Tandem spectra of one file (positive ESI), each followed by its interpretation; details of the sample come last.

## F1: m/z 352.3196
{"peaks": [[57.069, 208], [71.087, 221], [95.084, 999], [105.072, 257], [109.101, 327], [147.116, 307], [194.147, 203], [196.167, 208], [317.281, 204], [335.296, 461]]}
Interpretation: Tentative composition C22H42NO2+.
Assigned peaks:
- 57.069 C4H9+
- 71.087 C5H11+
- 95.084 C7H11+
- 109.101 C8H13+
- 147.116 C11H15+
- 196.167 C12H22NO+
- 317.281 C22H37O+ loss of H2O + NH3
- 335.296 C22H39O2+ loss of NH3

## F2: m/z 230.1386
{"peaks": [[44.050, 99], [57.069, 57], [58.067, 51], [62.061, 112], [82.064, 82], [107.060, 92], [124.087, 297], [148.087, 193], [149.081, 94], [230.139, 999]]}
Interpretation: Tentative composition C12H16N5+.
Assigned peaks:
- 44.050 C2H6N+
- 57.069 C4H9+
- 58.067 C3H8N+
- 82.064 C5H8N+
- 107.060 C6H7N2+
- 124.087 C6H10N3+
- 148.087 C8H10N3+ loss of C4H6N2
- 149.081 C7H9N4+ loss of C5H7N
- 230.139 C12H16N5+ precursor

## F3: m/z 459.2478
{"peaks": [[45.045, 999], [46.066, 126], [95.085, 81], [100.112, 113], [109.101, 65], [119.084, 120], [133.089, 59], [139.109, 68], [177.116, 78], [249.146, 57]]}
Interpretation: Small ions: 100.112 C6H14N+, 46.066 C2H8N+.

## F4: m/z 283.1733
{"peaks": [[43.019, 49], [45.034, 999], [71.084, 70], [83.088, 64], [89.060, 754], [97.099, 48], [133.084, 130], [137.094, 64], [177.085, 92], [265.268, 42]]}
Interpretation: Tentative formulas, best first: C12H27O7+ (score 0.62, explains 49%). The first would be C12H26O7 as [M+H]+. Under C12H27O7+: main product ions: 89.060 C4H9O2+, 71.084 C5H11+, 45.034 C2H5O+, 43.019 C2H3O+.

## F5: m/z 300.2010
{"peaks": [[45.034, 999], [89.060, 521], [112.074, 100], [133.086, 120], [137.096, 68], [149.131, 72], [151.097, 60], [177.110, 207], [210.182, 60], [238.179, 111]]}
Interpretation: Likely Hexaethylene glycol, OCCOCCOCCOCCOCCOCCO (C12H26O7, [M+NH4]+).
Structure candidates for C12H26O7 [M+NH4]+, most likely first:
- Hexaethylene glycol, OCCOCCOCCOCCOCCOCCO: 0.87
- not listed: 0.13
Assigned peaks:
- 45.034 C2H5O+
- 89.060 C4H9O2+ from *CCOCCO
- 133.086 C6H13O3+ from *CCOCCOCCO
- 137.096 C9H13O+
- 149.131 C11H17+
- 151.097 C6H15O4+ from *OCCOCCOCCO

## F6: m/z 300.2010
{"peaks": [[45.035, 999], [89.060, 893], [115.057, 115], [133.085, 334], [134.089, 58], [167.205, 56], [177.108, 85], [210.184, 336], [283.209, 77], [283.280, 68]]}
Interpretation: Likely Hexaethylene glycol, OCCOCCOCCOCCOCCOCCO (C12H26O7, [M+NH4]+).
Structure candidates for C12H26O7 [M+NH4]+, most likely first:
- Hexaethylene glycol, OCCOCCOCCOCCOCCOCCO: 0.88
- not listed: 0.12
Assigned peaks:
- 45.035 C2H5O+
- 89.060 C4H9O2+ from *CCOCCO
- 133.085 C6H13O3+ from *CCOCCOCCO

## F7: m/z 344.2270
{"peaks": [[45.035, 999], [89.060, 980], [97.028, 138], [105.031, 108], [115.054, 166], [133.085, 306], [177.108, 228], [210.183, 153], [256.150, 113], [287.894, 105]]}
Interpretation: Likely heptaethylene glycol, OCCOCCOCCOCCOCCOCCOCCO (C14H30O8, [M+NH4]+).
Structure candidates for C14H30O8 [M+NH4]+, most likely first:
- heptaethylene glycol, OCCOCCOCCOCCOCCOCCOCCO: 0.85
- not listed: 0.15
Assigned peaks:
- 45.035 C2H5O+
- 89.060 C4H9O2+ from *CCOCCO
- 97.028 C5H5O2+
- 115.054 C9H7+
- 133.085 C6H13O3+ from *CCOCCOCCO

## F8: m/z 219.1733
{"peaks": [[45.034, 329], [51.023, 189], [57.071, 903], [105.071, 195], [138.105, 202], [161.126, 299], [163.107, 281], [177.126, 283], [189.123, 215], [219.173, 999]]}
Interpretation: Tentative composition C15H23O+.
Assigned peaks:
- 45.034 C2H5O+
- 51.023 C4H3+
- 57.071 C4H9+
- 105.071 C8H9+
- 177.126 C12H17O+ loss of C3H6
- 219.173 C15H23O+ precursor

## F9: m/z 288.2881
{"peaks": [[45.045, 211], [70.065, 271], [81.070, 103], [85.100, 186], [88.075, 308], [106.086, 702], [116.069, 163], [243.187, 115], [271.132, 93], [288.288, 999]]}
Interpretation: Ion C17H38NO2+, likely [M+H]+ of C17H37NO2; structure open.
Structure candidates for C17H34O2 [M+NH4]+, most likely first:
- Methyl hexadecanoate, CCCCCCCCCCCCCCCC(=O)OC: 0.11
- FA 17:0, CCCCCCCCCCCCCCCCC(=O)O: 0.07
- not listed: 0.82
Assigned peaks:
- 70.065 C4H8N+
- 81.070 C6H9+
- 85.100 C6H13+
- 88.075 C4H10NO+
- 106.086 C4H12NO2+
- 288.288 C17H38NO2+ precursor

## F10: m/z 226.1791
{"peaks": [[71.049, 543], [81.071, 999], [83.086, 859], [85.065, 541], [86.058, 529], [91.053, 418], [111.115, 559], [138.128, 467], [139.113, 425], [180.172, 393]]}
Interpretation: Tentative composition C13H24NO2+.
Assigned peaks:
- 71.049 C4H7O+
- 81.071 C6H9+
- 83.086 C6H11+
- 85.065 C5H9O+
- 86.058 C4H8NO+
- 91.053 C7H7+
- 111.115 C8H15+
- 138.128 C9H16N+ loss of C4H8O2
- 139.113 C9H15O+ loss of C4H9NO

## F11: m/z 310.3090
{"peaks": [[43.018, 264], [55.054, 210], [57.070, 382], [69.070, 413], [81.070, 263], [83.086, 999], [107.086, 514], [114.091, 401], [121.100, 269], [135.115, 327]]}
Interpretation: Tentatively the lipid FA 20:1 amide (C20H39NO, [M+H]+).
Assigned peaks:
- 43.018 C2H3O+
- 55.054 C4H7+
- 57.070 C4H9+
- 69.070 C5H9+
- 81.070 C6H9+
- 83.086 C6H11+
- 107.086 C8H11+
- 114.091 C6H12NO+
- 121.100 C9H13+
- 135.115 C10H15+

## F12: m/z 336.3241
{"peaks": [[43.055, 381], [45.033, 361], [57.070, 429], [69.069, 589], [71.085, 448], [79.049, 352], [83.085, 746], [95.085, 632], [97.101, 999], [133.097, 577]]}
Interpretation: Tentative composition C22H42NO+.
Assigned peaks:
- 43.055 C3H7+
- 45.033 C2H5O+
- 57.070 C4H9+
- 69.069 C5H9+
- 71.085 C5H11+
- 83.085 C6H11+
- 95.085 C7H11+
- 97.101 C7H13+

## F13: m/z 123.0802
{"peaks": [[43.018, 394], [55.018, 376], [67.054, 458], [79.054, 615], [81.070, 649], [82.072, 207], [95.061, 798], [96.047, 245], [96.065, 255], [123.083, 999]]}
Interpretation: Precursor loses C2H2O to 81.070, C5H8 to 55.018. Small ions: 95.061 C5H7N2+, 55.018 C3H3O+, 43.018 C2H3O+.

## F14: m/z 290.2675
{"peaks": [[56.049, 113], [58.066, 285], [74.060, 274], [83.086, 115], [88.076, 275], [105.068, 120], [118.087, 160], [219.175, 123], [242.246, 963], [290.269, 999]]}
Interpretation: [M+H]+ of C16H35NO3; a weak lead is N,N-bis(2-hydroxyethyl)dodecan-1-amine oxide, CCCCCCCCCCCC[N+]([O-])(CCO)CCO or something close to it.
Structure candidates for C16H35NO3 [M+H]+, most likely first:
- N,N-bis(2-hydroxyethyl)dodecan-1-amine oxide, CCCCCCCCCCCC[N+]([O-])(CCO)CCO: 0.59
- not listed: 0.41
Assigned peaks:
- 56.049 C3H6N+
- 58.066 C3H8N+
- 74.060 C3H8NO+
- 83.086 C6H11+
- 88.076 C4H10NO+
- 118.087 C5H12NO2+
- 242.246 C15H32NO+ loss of CH4O2
- 290.269 C16H36NO3+ precursor

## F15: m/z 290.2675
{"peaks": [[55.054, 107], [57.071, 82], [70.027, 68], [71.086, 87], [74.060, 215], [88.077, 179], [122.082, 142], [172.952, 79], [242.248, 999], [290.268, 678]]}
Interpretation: Ion C16H36NO3+, likely [M+H]+ of C16H35NO3; structure open.
Structure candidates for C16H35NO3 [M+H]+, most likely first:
- N,N-bis(2-hydroxyethyl)dodecan-1-amine oxide, CCCCCCCCCCCC[N+]([O-])(CCO)CCO: 0.49
- not listed: 0.51
Assigned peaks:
- 55.054 C4H7+
- 57.071 C4H9+
- 71.086 C5H11+
- 74.060 C3H8NO+
- 88.077 C4H10NO+
- 122.082 C4H12NO3+
- 242.248 C15H32NO+ loss of CH4O2
- 290.268 C16H36NO3+ precursor

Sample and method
Organism: Homo sapiens
Acquired on: 6545 Q-TOF LC/MS
Study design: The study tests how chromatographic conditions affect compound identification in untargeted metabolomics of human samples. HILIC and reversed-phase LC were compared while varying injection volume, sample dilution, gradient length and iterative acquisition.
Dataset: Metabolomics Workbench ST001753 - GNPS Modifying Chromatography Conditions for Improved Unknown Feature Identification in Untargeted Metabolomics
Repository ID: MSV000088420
